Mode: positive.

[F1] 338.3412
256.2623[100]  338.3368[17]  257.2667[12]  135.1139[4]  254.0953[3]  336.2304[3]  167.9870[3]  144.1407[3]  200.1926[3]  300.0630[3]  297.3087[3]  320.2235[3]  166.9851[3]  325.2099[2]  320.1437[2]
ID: Best ion formula, uncertain: C22H44NO+. (p = 0.81). tR 549 s.
Possible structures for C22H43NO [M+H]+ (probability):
- 0.26 N-cyclohexylhexadecanamide, CCCCCCCCCCCCCCCC(=O)NC1CCCCC1
- 0.74 not listed
Peaks:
- 256.2623 C16H34NO+ (C6H10 lost)

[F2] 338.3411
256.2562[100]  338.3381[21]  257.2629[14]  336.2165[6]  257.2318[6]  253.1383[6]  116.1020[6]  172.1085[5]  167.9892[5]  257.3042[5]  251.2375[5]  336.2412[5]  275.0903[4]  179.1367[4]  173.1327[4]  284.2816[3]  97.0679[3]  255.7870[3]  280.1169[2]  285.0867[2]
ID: The ion is C22H44NO+. This scan alone may not settle the call. Much of the strong signal is not assigned to this ion. tR 547 s.

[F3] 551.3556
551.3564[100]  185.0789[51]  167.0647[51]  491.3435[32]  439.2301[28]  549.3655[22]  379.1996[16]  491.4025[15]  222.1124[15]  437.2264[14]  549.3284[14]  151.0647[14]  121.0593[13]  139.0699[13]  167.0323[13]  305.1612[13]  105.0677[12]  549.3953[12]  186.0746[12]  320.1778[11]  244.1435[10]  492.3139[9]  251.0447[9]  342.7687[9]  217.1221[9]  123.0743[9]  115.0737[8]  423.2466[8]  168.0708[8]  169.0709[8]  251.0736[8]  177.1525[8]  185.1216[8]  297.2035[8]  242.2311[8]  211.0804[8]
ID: Best ion formula, uncertain: C29H52NaO8+. This scan alone may not settle the call. tR 490 s.

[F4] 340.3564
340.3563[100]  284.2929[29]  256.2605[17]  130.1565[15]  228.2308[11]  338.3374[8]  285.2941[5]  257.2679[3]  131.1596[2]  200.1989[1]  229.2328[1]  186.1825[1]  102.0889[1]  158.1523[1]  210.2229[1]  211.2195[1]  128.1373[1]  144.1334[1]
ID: The ion is C22H46NO+. This scan alone may not settle the call. tR 526 s.

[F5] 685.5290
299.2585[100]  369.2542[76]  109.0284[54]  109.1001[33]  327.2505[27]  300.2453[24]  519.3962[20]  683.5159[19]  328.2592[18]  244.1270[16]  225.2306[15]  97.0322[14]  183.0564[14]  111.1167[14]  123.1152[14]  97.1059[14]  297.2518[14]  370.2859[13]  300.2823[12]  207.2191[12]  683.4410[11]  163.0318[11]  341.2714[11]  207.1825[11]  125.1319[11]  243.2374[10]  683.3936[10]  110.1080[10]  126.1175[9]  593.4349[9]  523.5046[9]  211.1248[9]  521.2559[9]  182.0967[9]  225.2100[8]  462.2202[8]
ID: Fragments with one fitting formula: 125.1319 C9H17+, 111.1167 C8H15+. tR 535 s.

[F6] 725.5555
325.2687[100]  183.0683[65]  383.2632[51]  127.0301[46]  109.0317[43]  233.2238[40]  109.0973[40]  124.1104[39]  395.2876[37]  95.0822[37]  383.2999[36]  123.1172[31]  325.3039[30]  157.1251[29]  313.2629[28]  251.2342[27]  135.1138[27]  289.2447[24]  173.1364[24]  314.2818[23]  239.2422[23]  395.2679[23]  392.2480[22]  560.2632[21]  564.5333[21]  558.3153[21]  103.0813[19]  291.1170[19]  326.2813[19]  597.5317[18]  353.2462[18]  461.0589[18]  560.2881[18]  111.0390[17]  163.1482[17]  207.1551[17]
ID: Fragments with one fitting formula: 163.1482 C12H19+, 123.1172 C9H15+. tR 553 s.

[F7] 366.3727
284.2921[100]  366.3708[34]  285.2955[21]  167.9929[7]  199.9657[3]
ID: Best ion formula, uncertain: C24H48NO+. This scan alone may not settle the call. tR 551 s.

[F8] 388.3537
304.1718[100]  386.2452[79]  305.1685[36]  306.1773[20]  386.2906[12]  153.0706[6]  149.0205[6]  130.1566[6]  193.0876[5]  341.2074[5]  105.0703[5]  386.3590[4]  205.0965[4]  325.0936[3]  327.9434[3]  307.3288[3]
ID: The ion is C24H47NNaO+. Another ion of the same compound would help confirm this. Much of the strong signal is not assigned to this ion. tR 528 s.

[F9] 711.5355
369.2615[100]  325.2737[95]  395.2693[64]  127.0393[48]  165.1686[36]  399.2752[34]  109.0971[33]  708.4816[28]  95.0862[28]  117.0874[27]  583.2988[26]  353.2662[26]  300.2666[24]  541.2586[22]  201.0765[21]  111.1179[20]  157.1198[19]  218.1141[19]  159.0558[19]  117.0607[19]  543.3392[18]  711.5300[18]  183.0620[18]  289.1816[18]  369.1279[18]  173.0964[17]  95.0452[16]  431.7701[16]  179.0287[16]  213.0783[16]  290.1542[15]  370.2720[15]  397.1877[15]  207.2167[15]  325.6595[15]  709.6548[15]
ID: Fragments with one fitting formula: 111.1179 C8H15+, 95.0862 C7H11+. tR 539 s.

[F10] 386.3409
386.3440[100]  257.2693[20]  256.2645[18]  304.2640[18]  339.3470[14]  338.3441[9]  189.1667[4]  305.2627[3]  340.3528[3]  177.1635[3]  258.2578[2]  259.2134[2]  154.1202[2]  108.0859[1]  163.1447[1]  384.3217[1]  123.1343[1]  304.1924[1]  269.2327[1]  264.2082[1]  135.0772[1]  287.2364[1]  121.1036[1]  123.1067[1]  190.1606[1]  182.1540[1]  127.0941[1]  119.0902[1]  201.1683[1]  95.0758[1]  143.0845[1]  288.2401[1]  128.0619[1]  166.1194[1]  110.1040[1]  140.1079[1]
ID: Best ion formula, uncertain: C26H44NO+. tR 498 s.

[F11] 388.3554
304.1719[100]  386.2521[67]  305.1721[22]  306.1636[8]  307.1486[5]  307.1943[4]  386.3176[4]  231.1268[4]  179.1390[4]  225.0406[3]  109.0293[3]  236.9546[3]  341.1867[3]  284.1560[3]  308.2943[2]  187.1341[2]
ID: The ion is C24H47NNaO+. Another ion of the same compound would help confirm this. Much of the strong signal is not assigned to this ion. tR 529 s.

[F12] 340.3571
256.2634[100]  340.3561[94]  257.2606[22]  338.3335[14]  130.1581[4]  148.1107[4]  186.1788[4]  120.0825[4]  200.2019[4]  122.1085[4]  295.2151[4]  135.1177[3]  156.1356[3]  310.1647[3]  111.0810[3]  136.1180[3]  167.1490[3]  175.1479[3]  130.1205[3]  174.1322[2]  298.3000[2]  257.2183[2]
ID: Tentatively N-hexylhexadecanamide, CCCCCCCCCCCCCCCC(=O)NCCCCCC or a related isomer (C22H45NO, [M+H]+). This scan alone may not settle the call. (p = 0.64). tR 537 s.
Possible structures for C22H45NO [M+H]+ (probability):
- 0.64 N-hexylhexadecanamide, CCCCCCCCCCCCCCCC(=O)NCCCCCC
- 0.36 not listed
Peaks:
- 340.3561 C22H46NO+ precursor
- 256.2634 C16H34NO+ (C6H12 lost)

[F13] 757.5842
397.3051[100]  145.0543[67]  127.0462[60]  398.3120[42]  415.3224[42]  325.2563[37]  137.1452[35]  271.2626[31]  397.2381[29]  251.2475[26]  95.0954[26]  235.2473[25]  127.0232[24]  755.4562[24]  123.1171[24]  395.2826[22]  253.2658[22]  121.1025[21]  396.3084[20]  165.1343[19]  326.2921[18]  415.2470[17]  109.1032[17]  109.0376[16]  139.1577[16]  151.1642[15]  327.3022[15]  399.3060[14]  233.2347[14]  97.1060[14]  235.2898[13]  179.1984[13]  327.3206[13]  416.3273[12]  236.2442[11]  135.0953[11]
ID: Fragments with one fitting formula: 123.1171 C9H15+, 121.1025 C9H13+. tR 567 s.

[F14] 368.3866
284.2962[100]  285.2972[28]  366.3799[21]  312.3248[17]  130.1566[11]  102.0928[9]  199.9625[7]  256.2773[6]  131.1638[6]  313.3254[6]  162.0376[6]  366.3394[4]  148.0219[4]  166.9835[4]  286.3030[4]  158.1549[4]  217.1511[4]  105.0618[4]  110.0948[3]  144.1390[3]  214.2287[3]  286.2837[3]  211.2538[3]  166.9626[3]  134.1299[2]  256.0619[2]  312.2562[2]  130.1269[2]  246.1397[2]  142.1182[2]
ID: Tentative formulas, best first: C24H50NO+ (score 0.31, explains 34%). Losses from the precursor: C4H8 to 312.3248. tR 564 s.

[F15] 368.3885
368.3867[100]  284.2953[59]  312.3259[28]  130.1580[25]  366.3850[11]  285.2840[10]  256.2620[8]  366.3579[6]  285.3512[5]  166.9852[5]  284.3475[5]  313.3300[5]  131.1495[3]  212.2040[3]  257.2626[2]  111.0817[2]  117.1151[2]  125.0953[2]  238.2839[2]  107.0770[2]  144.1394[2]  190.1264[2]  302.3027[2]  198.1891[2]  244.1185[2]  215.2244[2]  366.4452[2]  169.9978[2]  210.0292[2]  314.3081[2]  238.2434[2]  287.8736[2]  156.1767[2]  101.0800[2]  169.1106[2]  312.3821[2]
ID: Best ion formula, uncertain: C24H50NO+. (p = 0.84). tR 562 s.
Peaks:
- 368.3867 C24H50NO+ precursor
- 312.3259 C20H42NO+ (C4H8 lost)
- 284.2953 C18H38NO+ (C6H12 lost)
- 256.2620 C16H34NO+
- 130.1580 C8H20N+
- 111.0817 C7H11O+

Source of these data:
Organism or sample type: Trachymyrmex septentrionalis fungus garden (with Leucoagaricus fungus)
MS platform: maXis
Setting: North Carolina (colony collection site)
Method: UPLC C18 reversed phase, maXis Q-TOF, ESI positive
Health: healthy
Extract: dichloromethane-methanol 2:1
Latitude and longitude as deposited: 34.39 N, 79.00 W
Material: fungus garden
Study: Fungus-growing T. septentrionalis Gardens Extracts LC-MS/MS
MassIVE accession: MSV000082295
